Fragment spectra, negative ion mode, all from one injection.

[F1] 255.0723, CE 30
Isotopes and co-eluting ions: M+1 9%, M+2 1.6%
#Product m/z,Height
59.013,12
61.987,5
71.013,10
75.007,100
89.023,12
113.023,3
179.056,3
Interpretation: Tentative composition C8H15O9-. (p = 0.81). Retention 7.4 min.
Candidates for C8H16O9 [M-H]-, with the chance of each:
- 0.19 O=C(CO)OC(O)C(O)C(O)C(O)C(O)CO
- 0.08 2,3,4,5,6,7,8-heptahydroxyoctanoic acid, O=C(O)C(O)C(O)C(O)C(O)C(O)C(O)CO
- 0.07 2-[(2R,3S,4R,5R)-1,2,3,4,5,6-hexahydroxyhexoxy]acetic acid, O=C(O)COC(O)C(O)C(O)C(O)C(O)CO
- 0.66 not listed
Annotated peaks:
- 89.023: C3H5O3-
- 75.007: C2H3O3-
- 71.013: C3H3O2-
- 59.013: C2H3O2-

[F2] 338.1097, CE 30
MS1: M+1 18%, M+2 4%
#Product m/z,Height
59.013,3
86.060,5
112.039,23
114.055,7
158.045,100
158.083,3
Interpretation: Precursor loses C6H12O6 to 158.045. Ranked ion formulas (unconfirmed): C12H20NO10- 0.88. Top candidate: [M-H]- of C12H21NO10. Assuming C12H20NO10-: fragment formulas: 158.045 C6H8NO4-, 114.055 C5H8NO2-, 112.039 C5H6NO2-, 86.060 C4H8NO-. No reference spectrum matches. Retention 7.4 min.

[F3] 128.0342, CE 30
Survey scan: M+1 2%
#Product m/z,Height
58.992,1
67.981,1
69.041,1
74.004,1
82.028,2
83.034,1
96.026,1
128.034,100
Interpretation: Tentative composition C5H6NO3-. This scan alone may not settle the call. Retention 7.4 min.

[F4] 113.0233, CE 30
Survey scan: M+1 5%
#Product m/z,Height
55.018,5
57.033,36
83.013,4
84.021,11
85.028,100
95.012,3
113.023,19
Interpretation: Likely formula C5H6O3 ([M-H]-, ion C5H5O3-). (p = 0.87). Retention 7.5 min.
Candidates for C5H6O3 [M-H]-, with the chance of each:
- 0.39 CC1=C(O)C(=O)CO1
- 0.06 2-methyloxolane-3,4-dione, CC1OCC(=O)C1=O
- 0.04 3-hydroxy-2H-pyran-5-one, O=C1C=C(O)COC1
- 0.51 not listed
Annotated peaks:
- 113.023: C5H5O3- (precursor)
- 85.028: C4H5O2-
- 83.013: C4H3O2-
- 57.033: C3H5O-
- 55.018: C3H3O-

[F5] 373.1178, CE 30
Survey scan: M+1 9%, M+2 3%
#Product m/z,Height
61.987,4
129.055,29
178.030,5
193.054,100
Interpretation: Precursor loses C6H12O6 to 193.054. Ranked ion formulas (unconfirmed): C14H21N4O6S- 0.11. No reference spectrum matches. Retention 7.5 min.

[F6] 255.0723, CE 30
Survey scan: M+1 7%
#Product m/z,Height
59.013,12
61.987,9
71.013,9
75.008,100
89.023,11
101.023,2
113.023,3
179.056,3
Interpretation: Tentative composition C8H15O9-. (p = 0.81). Retention 7.5 min.
Candidates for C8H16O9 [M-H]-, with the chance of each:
- 0.19 O=C(CO)OC(O)C(O)C(O)C(O)C(O)CO
- 0.08 2,3,4,5,6,7,8-heptahydroxyoctanoic acid, O=C(O)C(O)C(O)C(O)C(O)C(O)C(O)CO
- 0.07 2-[(2R,3S,4R,5R)-1,2,3,4,5,6-hexahydroxyhexoxy]acetic acid, O=C(O)COC(O)C(O)C(O)C(O)C(O)CO
- 0.66 not listed
Annotated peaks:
- 89.023: C3H5O3-
- 75.008: C2H3O3-
- 71.013: C3H3O2-
- 59.013: C2H3O2-

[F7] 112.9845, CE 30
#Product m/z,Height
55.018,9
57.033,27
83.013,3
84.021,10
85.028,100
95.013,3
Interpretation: Formula: undetermined. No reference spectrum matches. The spectrum may be mixed. Retention 7.5 min.

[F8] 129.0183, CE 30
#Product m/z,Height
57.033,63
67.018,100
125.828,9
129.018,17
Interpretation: The ion is C5H5O4-. This scan alone may not settle the call. (p = 0.94) The spectrum may be mixed. Retention 7.5 min.
Annotated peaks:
- 129.018: C5H5O4- (precursor)
- 67.018: C4H3O-
- 57.033: C3H5O-

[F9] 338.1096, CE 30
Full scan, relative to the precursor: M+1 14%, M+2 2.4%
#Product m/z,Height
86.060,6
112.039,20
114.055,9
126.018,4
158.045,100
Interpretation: Precursor loses C6H12O6 to 158.045. Ranked ion formulas (unconfirmed): C12H20NO10- 0.85; C13H24NO5S2- 0.12. Top candidate: [M-H]- of C12H21NO10. Assuming C12H20NO10-: peaks explained: 158.045 C6H8NO4-, 114.055 C5H8NO2-, 112.039 C5H6NO2-, 86.060 C4H8NO-. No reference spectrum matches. Retention 7.5 min.

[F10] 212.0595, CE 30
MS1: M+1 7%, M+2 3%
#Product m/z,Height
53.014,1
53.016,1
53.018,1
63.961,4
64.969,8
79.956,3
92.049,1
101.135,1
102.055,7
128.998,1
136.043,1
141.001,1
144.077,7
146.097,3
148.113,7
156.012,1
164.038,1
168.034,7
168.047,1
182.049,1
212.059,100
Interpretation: The ion is C6H14NO5S-. This scan alone may not settle the call. Retention 7.5 min.

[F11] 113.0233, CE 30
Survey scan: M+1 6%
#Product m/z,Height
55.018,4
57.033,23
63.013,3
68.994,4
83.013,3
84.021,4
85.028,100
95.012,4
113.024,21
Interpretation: Likely formula C5H6O3 ([M-H]-, ion C5H5O3-). (p = 0.88). Retention 7.5 min.
Candidates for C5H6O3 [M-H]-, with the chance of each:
- 0.39 CC1=C(O)C(=O)CO1
- 0.06 2-methyloxolane-3,4-dione, CC1OCC(=O)C1=O
- 0.04 3-hydroxy-2H-pyran-5-one, O=C1C=C(O)COC1
- 0.51 not listed
Annotated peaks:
- 113.024: C5H5O3- (precursor)
- 95.012: C5H3O2-
- 85.028: C4H5O2-
- 57.033: C3H5O-
- 55.018: C3H3O-

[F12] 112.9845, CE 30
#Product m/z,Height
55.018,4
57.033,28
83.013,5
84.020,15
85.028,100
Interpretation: Formula: undetermined. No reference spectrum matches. The spectrum may be mixed. Retention 7.5 min.

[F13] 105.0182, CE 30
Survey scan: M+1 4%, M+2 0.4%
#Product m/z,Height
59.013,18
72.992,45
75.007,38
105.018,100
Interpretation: Tentative composition C3H5O4-. (p = 0.85). Retention 7.6 min.
Annotated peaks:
- 105.018: C3H5O4- (precursor)
- 75.007: C2H3O3-
- 72.992: C2HO3-
- 59.013: C2H3O2-

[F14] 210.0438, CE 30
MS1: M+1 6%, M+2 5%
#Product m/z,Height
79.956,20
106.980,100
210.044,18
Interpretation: Likely formula C6H13NO5S ([M-H]-, ion C6H12NO5S-). (p = 0.75). Retention 7.6 min.
Candidates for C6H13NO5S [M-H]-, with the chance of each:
- 0.12 O=S(=O)(O)CC[N+]1([O-])CCOCC1 (in silico)
- 0.03 CCON(CCS(=O)(=O)O)C(C)=O (in silico)
- 0.85 not listed
Annotated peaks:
- 210.044: C6H12NO5S- (precursor)
- 106.980: C2H3O3S-

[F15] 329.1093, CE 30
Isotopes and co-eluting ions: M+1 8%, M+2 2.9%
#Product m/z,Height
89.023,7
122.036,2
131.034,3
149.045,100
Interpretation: Precursor loses C6H12O6 to 149.045. Small ions: 89.023 C3H5O3-. Formula: undetermined. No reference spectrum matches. Retention 7.6 min.

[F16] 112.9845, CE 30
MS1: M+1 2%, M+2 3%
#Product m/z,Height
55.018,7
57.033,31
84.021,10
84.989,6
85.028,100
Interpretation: The ion is C2F3O2-. Some main peaks are unassigned, so the spectrum may be mixed. Retention 7.7 min.

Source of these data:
Organism: Arabidopsis thaliana
Mass spectrometer: Thermo Q Exactive HF hybrid Orbitrap
Method: HILIC amide, negative mode
Material: plant tissue
Project: Arabidopsis Nit1 knockout metabolomics
